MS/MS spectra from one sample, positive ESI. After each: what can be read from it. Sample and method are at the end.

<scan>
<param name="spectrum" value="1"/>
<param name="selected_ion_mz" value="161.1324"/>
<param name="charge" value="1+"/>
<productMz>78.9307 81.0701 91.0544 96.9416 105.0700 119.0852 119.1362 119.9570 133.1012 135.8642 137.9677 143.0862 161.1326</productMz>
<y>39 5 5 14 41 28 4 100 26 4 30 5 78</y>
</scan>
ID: Ion formula C12H17+; adduct and structure open. This scan alone may not settle the call. Elutes at 7.6 min.

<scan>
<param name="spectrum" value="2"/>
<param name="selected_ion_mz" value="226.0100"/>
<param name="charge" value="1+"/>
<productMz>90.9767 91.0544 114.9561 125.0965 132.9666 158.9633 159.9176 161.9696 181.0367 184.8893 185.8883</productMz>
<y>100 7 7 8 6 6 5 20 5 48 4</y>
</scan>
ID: Reads as inorganic or metal-containing ion. Confidence 0.80. Elutes at 7.7 min.

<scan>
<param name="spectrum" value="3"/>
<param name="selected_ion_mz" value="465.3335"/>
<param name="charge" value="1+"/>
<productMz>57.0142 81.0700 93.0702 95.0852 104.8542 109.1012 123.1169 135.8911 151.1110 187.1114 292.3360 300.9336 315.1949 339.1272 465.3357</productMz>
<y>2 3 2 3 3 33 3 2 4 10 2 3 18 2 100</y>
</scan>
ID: Best ion formula, uncertain: C29H46NaO3+. Confidence 0.61. Elutes at 7.7 min.
Annotated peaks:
  465.3357 C29H46NaO3+ (precursor)
  315.1949 C20H27O3+
  187.1114 C13H15O+
  151.1110 C10H15O+
  123.1169 C9H15+
  109.1012 C8H13+
  95.0852 C7H11+
  93.0702 C7H9+
  81.0700 C6H9+

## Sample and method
Acquired on: Q Exactive
Preparation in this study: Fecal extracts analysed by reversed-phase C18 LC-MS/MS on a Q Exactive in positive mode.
Run type: medium control
Study: ONR Primary - Rat - fecal
Repository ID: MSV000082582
